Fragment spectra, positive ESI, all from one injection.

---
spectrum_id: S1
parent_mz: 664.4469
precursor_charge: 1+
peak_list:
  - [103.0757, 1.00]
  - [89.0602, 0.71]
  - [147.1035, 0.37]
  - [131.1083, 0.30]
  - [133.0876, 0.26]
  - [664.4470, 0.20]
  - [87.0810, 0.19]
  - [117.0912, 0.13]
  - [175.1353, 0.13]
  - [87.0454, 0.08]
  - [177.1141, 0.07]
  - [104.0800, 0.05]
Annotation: Low-mass fragments fit 103.0757 C5H11O2+, 89.0602 C4H9O2+, 87.0810 C5H11O+. Commonly read as 89.0602 (polyethylene glycol unit), though other structures fit. No formula scored well. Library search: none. tR 3.9 min.

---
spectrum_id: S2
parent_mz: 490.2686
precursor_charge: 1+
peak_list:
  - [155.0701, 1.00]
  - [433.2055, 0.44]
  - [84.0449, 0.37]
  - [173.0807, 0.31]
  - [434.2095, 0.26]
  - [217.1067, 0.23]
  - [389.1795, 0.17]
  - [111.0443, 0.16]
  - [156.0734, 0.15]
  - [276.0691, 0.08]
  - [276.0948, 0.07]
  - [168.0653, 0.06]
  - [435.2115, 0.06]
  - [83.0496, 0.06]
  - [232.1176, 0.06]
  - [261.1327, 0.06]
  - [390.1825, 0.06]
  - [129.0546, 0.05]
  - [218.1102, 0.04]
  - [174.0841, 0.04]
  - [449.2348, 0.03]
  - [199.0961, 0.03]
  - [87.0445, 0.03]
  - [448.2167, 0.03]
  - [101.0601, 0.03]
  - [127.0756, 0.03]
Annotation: Low-mass fragments fit 84.0449 C4H6NO+, 83.0496 C5H7O+. Commonly read as 84.0449 (glutamate or glutamine fragment), though other structures fit. No formula scored well. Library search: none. tR 4.1 min.

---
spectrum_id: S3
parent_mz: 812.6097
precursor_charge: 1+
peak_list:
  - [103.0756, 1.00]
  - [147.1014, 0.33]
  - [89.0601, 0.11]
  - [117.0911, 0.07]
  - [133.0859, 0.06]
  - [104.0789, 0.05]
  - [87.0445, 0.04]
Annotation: Low-mass fragments fit 103.0756 C5H11O2+, 89.0601 C4H9O2+. No formula scored well. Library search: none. tR 9.1 min.

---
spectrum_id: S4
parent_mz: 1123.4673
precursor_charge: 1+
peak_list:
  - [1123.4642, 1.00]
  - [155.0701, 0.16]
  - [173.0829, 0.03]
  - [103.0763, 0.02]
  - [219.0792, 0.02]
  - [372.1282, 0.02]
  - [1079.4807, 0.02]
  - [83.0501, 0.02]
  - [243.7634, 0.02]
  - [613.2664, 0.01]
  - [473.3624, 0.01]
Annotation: Precursor loses CO2 to 1079.4807. Low-mass fragments fit 103.0763 C5H11O2+, 83.0501 C5H7O+. No formula scored well. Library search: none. tR 5.8 min.

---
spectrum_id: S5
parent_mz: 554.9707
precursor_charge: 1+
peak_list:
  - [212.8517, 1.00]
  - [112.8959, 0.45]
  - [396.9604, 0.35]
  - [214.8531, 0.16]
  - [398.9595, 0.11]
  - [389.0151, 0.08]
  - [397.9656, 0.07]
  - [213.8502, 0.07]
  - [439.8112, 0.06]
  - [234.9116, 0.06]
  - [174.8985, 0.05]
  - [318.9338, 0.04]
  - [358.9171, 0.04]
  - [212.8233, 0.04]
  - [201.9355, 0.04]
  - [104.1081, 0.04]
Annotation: Reads as inorganic or metal-containing ion. tR 0.4 min.

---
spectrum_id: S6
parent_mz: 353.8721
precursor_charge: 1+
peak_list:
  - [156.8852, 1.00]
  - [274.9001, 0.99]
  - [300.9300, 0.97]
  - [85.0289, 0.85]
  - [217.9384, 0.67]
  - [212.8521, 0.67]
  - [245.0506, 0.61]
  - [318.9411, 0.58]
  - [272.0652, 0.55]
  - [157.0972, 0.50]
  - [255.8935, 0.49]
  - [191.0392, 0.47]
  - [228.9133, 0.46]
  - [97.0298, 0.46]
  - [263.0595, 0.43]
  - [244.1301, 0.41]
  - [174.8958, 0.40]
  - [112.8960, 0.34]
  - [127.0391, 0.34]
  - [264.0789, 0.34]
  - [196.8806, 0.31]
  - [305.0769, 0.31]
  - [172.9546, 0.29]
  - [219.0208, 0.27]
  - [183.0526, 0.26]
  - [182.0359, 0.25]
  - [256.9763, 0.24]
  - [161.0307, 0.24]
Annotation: Low-mass fragments fit 85.0289 C4H5O2+. No formula scored well. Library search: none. tR 0.4 min.

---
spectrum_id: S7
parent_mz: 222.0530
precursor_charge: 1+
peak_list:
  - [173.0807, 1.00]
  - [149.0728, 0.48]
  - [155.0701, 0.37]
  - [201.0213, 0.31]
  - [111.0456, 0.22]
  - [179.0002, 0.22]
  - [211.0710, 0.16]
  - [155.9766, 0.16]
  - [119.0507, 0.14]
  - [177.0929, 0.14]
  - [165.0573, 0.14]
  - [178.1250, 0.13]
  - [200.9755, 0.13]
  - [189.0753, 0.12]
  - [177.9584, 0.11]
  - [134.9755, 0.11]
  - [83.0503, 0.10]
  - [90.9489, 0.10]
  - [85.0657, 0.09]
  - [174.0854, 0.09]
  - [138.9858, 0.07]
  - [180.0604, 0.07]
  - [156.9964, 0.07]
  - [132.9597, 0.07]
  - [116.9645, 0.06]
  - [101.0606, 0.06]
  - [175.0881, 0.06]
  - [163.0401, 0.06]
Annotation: Low-mass fragments fit 101.0606 C5H9O2+, 85.0657 C5H9O+. No formula scored well. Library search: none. tR 2.5 min.

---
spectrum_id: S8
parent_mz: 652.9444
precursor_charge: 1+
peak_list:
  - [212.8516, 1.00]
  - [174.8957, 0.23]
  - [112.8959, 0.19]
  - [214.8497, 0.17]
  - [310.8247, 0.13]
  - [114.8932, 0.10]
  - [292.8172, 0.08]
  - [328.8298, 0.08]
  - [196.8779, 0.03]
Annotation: Reads as inorganic or metal-containing ion. tR 0.3 min.

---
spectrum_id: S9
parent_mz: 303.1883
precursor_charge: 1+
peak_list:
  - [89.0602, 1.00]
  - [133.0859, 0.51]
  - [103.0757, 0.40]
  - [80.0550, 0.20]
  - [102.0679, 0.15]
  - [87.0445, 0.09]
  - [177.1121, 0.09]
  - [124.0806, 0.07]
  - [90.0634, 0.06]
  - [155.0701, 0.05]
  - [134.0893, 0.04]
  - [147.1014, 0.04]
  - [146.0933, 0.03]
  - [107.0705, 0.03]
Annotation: Low-mass fragments fit 103.0757 C5H11O2+, 89.0602 C4H9O2+, 87.0445 C4H7O2+. Commonly read as 89.0602 (polyethylene glycol unit), though other structures fit. No formula scored well. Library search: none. tR 4.1 min.

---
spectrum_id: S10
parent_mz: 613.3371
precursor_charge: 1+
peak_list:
  - [613.3401, 1.00, "precursor"]
  - [287.1476, 0.19, "C12H24NaO6+"]
  - [214.0588, 0.06]
  - [288.1506, 0.04]
  - [348.1592, 0.02]
  - [215.0643, 0.01]
  - [287.1186, 0.01]
Annotation: [M+Na]+ of C26H54O14, probably HO-PEG13-OH, OCCOCCOCCOCCOCCOCCOCCOCCOCCOCCOCCOCCOCCO. Likely class: Organooxygen compounds. Another ion of the same compound would help confirm this. tR 2.7 min.

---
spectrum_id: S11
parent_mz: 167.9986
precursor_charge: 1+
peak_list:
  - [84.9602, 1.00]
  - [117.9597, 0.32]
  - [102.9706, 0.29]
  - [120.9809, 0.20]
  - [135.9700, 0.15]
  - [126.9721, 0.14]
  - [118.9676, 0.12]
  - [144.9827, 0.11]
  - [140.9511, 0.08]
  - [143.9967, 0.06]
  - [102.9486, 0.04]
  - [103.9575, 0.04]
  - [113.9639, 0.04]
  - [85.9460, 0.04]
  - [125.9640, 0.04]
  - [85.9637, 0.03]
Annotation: Reads as inorganic or metal-containing ion. tR 11.0 min.

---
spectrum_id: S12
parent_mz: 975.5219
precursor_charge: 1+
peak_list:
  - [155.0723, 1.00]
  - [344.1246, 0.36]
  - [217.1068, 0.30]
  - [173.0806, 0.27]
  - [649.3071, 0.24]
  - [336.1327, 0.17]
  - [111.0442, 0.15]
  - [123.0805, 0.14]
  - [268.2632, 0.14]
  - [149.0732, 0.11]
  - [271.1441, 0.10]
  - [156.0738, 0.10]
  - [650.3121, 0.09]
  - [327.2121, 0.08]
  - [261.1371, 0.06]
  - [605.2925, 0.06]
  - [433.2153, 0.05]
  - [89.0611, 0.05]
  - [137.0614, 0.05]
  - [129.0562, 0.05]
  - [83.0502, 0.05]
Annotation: Best ion formula, uncertain: C44H80NO22+. What was isolated is the M+1 isotope of that ion. tR 5.3 min.

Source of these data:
Organism or sample type: Homo sapiens
MS platform: Q Exactive
Study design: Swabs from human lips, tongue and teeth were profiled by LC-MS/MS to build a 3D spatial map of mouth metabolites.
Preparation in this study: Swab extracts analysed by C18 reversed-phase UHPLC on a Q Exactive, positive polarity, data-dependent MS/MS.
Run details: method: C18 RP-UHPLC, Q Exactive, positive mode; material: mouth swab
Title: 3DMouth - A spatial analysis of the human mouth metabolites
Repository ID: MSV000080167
